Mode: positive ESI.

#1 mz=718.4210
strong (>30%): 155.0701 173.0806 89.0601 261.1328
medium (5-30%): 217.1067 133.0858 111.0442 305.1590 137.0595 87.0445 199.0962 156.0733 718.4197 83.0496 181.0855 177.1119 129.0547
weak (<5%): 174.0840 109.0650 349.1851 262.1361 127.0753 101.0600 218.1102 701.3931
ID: Ion C32H64NO16+, likely [M+NH4]+ of C32H60O16; structure open. Elutes at 3.8 min.
Peak assignments: 83.0496 C5H7O+ | 87.0445 C4H7O2+ | 89.0601 C4H9O2+ | 109.0650 C7H9O+ | 111.0442 C6H7O2+ | 127.0753 C7H11O2+ | 129.0547 C6H9O3+ | 137.0595 C8H9O2+ | 173.0806 C8H13O4+ | 177.1119 C8H17O4+ | 181.0855 C10H13O3+ | 199.0962 C10H15O4+ | 217.1067 C10H17O5+ | 261.1328 C12H21O6+ | 305.1590 C14H25O7+ | 349.1851 C16H29O8+ | 718.4197 C32H64NO16+ (precursor)

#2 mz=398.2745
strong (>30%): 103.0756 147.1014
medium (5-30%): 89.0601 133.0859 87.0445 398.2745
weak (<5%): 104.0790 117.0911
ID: Tentatively C=CCOCCOCCOCCOCCOCCOCCOCCOC (C18H36O8, [M+NH4]+). Elutes at 3.8 min.
Chance of each structure for C18H36O8 [M+NH4]+: 68% C=CCOCCOCCOCCOCCOCCOCCOCCOC | 32% none of these
Peak assignments: 87.0445 C4H7O2+ | 89.0601 C4H9O2+ | 103.0756 C5H11O2+ | 147.1014 C7H15O3+ | 398.2745 C18H40NO8+ (precursor)

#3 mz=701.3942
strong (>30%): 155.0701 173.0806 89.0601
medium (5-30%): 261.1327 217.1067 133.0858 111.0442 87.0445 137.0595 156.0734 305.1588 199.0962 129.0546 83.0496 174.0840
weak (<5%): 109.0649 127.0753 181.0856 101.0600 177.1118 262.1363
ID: Best ion formula, uncertain: C32H61O16+. Elutes at 3.8 min.
Peak assignments: 83.0496 C5H7O+ | 87.0445 C4H7O2+ | 89.0601 C4H9O2+ | 101.0600 C5H9O2+ | 109.0649 C7H9O+ | 111.0442 C6H7O2+ | 127.0753 C7H11O2+ | 129.0546 C6H9O3+ | 137.0595 C8H9O2+ | 173.0806 C8H13O4+ | 177.1118 C8H17O4+ | 181.0856 C10H13O3+ | 199.0962 C10H15O4+ | 217.1067 C10H17O5+ | 261.1327 C12H21O6+ | 305.1588 C14H25O7+

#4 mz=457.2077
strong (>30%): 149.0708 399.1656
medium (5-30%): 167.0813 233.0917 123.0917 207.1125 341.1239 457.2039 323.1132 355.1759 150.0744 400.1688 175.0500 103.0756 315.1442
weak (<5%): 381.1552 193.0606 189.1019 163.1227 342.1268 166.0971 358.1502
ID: Best ion formula, uncertain: C20H34NaO10+. This ion alone may not settle the call. Much of the strong signal is not assigned to this ion. Elutes at 3.8 min.

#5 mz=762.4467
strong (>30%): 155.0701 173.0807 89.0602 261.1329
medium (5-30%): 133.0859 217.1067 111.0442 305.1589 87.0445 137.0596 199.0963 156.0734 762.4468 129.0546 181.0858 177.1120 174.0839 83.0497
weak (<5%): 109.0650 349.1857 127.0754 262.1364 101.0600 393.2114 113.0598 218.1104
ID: Low-mass fragments fit 89.0602 C4H9O2+, 87.0445 C4H7O2+. Commonly read as 89.0602 (polyethylene glycol unit), though other structures fit. No formula scored well. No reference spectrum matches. Elutes at 3.8 min.

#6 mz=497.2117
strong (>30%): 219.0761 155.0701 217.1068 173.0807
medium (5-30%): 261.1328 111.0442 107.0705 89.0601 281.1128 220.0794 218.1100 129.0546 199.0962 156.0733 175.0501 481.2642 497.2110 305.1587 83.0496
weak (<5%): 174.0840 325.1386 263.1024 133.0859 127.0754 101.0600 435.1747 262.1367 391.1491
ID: Probably not a sample metabolite as such: magnesium adduct ion, MgC17H37N4O9S+. Elutes at 3.8 min.

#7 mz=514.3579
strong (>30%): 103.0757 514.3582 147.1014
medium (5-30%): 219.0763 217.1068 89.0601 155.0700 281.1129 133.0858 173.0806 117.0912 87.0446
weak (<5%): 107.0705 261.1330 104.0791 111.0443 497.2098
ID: Best ion formula, uncertain: C24H52NO10+. This ion alone may not settle the call. Elutes at 3.8 min.
Peak assignments: 87.0446 C4H7O2+ | 89.0601 C4H9O2+ | 103.0757 C5H11O2+ | 107.0705 C4H11O3+ | 117.0912 C6H13O2+ | 147.1014 C7H15O3+ | 173.0806 C8H13O4+ | 217.1068 C10H17O5+ | 514.3582 C24H52NO10+ (precursor)

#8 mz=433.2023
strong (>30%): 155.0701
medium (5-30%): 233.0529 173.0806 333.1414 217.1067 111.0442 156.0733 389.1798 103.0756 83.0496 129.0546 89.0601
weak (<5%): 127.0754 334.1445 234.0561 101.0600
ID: Best ion formula, uncertain: C20H33O10+. A better scan would help confirm this. Elutes at 3.8 min.
Chance of each structure for C20H32O10 [M+H]+: 21% 1,4,7,14,17,20-hexaoxacyclohexacosane-8,13,21,26-tetrone, O=C1CCCCC(=O)OCCOCCOC(=O)CCCCC(=O)OCCOCCO1 | 79% none of these
Peak assignments: 83.0496 C5H7O+ | 89.0601 C4H9O2+ | 103.0756 C5H11O2+ | 111.0442 C6H7O2+ | 127.0754 C7H11O2+ | 129.0546 C6H9O3+ | 173.0806 C8H13O4+ | 217.1067 C10H17O5+ | 233.0529 C5H13O10+ | 389.1798 C18H29O9+ (C2H4O lost)

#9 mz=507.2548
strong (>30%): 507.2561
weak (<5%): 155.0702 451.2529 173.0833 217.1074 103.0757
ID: Ion C22H44KO10+, likely [M+K]+ of C22H44O10; structure open. This ion alone may not settle the call. Elutes at 3.8 min.
Peak assignments: 103.0757 C5H11O2+ | 217.1074 C10H17O5+ | 507.2561 C22H44KO10+ (precursor)

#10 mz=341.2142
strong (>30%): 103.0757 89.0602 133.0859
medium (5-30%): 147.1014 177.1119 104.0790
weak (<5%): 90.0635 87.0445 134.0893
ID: Tentatively COCCOCCOCCOCCOCCOCCOCCO or a related isomer (C15H32O8, [M+H]+). Elutes at 3.8 min.
Chance of each structure for C15H32O8 [M+H]+: 50% COCCOCCOCCOCCOCCOCCOCCO | 50% none of these
Peak assignments: 89.0602 C4H9O2+ | 103.0757 C5H11O2+ | 147.1014 C7H15O3+ | 177.1119 C8H17O4+

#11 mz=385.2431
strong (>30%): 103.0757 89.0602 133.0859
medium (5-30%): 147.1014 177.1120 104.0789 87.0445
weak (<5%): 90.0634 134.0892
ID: Tentatively COCCOCCOCCOCCOCCOCCOCCOCCO (C17H36O9, [M+H]+). Elutes at 3.9 min.
Chance of each structure for C17H36O9 [M+H]+: 53% COCCOCCOCCOCCOCCOCCOCCOCCO | 47% none of these
Peak assignments: 87.0445 C4H7O2+ | 89.0602 C4H9O2+ | 103.0757 C5H11O2+ | 147.1014 C7H15O3+ | 177.1120 C8H17O4+

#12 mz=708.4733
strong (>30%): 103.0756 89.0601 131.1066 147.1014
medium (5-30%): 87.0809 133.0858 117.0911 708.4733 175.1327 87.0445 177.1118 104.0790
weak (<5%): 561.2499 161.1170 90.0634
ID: Ion C32H70NO15+, likely [M+NH4]+ of C32H66O15; structure open. Class: Organooxygen compounds. Elutes at 3.9 min.
Peak assignments: 87.0445 C4H7O2+ | 87.0809 C5H11O+ | 89.0601 C4H9O2+ | 103.0756 C5H11O2+ | 117.0911 C6H13O2+ | 131.1066 C7H15O2+ | 147.1014 C7H15O3+ | 175.1327 C9H19O3+ | 177.1118 C8H17O4+ | 708.4733 C32H70NO15+ (precursor)

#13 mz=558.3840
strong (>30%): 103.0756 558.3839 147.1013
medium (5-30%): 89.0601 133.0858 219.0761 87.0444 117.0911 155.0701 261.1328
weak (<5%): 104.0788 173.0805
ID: Ion C26H56NO11+, likely [M+NH4]+ of C26H52O11; structure open. Elutes at 3.9 min.
Chance of each structure: 8% COCCOCCOCCOCCOCCOCCOCCOCCOCCCCC(=O)OC(C)(C)C as [M+NH4]+ (in silico) | 7% CCCNCCOCCOCCOCCOCCOCCOCCOCCOCCOCCOCCOC as [M+H]+ | 3% COCCOCCOCCOCCOCCOCCOCCOCCOC(C)C(=O)OC(C)CC(C)C as [M+NH4]+ | 82% none of these
Peak assignments: 87.0444 C4H7O2+ | 89.0601 C4H9O2+ | 103.0756 C5H11O2+ | 117.0911 C6H13O2+ | 147.1013 C7H15O3+ | 261.1328 C12H21O6+ | 558.3839 C26H56NO11+ (precursor)

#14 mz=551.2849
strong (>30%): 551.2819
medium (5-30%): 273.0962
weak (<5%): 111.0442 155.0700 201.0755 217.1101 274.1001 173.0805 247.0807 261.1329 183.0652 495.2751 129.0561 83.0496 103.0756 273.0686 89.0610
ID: Ion C24H48KO11+, likely [M+K]+ of C24H48O11; structure open. This ion alone may not settle the call. Elutes at 3.9 min.
Peak assignments: 83.0496 C5H7O+ | 89.0610 C4H9O2+ | 103.0756 C5H11O2+ | 111.0442 C6H7O2+ | 129.0561 C6H9O3+ | 173.0805 C8H13O4+ | 183.0652 C9H11O4+ | 201.0755 C9H13O5+ | 247.0807 C10H15O7+ | 261.1329 C12H21O6+ | 273.0962 C12H17O7+ | 551.2819 C24H48KO11+ (precursor)

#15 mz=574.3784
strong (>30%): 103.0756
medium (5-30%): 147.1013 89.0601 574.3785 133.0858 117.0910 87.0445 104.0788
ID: Tentatively C=CCOCCOCCOCCOCCOCCOCCOCCOCCOCCOCCOCCOC (C26H52O12, [M+NH4]+). Elutes at 3.9 min.
Chance of each structure for C26H52O12 [M+NH4]+: 50% C=CCOCCOCCOCCOCCOCCOCCOCCOCCOCCOCCOCCOC | 6% COCCOCCOCCOCCOCCOCCOCCOCCOCCOCCOC1CCCCO1 | 5% COCCOCCOCCOCCOCCOCCOCCOCCOCCOCCC(=O)OC(C)(C)C | 39% none of these
Peak assignments: 87.0445 C4H7O2+ | 89.0601 C4H9O2+ | 103.0756 C5H11O2+ | 117.0910 C6H13O2+ | 147.1013 C7H15O3+ | 574.3785 C26H56NO12+ (precursor)

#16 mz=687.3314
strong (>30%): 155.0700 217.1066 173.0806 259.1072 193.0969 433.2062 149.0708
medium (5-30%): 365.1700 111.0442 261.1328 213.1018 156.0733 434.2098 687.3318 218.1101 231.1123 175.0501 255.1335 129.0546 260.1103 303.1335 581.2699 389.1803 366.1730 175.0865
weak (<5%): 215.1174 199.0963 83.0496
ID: Best ion formula, uncertain: C32H51N2O14+. Elutes at 3.9 min.
Peak assignments: 83.0496 C5H7O+ | 111.0442 C6H7O2+ | 129.0546 C6H9O3+ | 149.0708 C8H9N2O+ | 173.0806 C8H13O4+ | 175.0501 C9H7N2O2+ | 193.0969 C10H13N2O2+ | 199.0963 C10H15O4+ | 213.1018 C13H13N2O+ | 215.1174 C13H15N2O+ | 217.1066 C10H17O5+ | 231.1123 C13H15N2O2+ | 255.1335 C12H19N2O4+ | 259.1072 C14H15N2O3+ | 261.1328 C12H21O6+ | 303.1335 C16H19N2O4+ | 365.1700 C18H25N2O6+ | 581.2699 C28H41N2O11+ | 687.3318 C32H51N2O14+ (precursor)

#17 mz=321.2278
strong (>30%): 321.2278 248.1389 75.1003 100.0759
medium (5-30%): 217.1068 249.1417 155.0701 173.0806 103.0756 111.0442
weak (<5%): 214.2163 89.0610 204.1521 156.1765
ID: Tentatively CCN(CC)C(=O)Nc1ccc(C)c(NC(=O)N(CC)CC)c1 or a related isomer (C17H28N4O2, [M+H]+). Elutes at 3.9 min.
Chance of each structure for C17H28N4O2 [M+H]+: 31% CCN(CC)C(=O)Nc1ccc(C)c(NC(=O)N(CC)CC)c1 | 4% CCN(CC)C(=O)Nc1cccc(NC(=O)N(CC)CC)c1C | 65% none of these
Peak assignments: 100.0759 C5H10NO+ | 103.0756 C5H11O2+ | 111.0442 C6H7O2+ | 248.1389 C13H18N3O2+ (C4H11N lost) | 321.2278 C17H29N4O2+ (precursor)

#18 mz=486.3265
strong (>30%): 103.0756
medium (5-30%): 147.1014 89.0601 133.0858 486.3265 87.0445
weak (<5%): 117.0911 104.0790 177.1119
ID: Tentatively C=CCOCCOCCOCCOCCOCCOCCOCCOCCOCCOC (C22H44O10, [M+NH4]+). Class: Organooxygen compounds. Elutes at 3.9 min.
Chance of each structure for C22H44O10 [M+NH4]+: 60% C=CCOCCOCCOCCOCCOCCOCCOCCOCCOCCOC | 40% none of these
Peak assignments: 87.0445 C4H7O2+ | 89.0601 C4H9O2+ | 103.0756 C5H11O2+ | 117.0911 C6H13O2+ | 147.1014 C7H15O3+ | 486.3265 C22H48NO10+ (precursor)

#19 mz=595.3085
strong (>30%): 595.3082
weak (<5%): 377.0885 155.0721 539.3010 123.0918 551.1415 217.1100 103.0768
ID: Composition C26H52KO12+; not identified further. This ion alone may not settle the call. Elutes at 3.9 min.

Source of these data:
Organism: Homo sapiens
MS platform: Q Exactive
Preparation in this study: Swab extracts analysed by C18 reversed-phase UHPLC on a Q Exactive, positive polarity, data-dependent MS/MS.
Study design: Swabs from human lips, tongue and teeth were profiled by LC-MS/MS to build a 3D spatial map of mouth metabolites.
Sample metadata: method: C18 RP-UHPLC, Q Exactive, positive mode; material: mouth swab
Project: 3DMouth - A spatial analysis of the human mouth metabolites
Keywords: Human, Swab, Mouth, Teeth
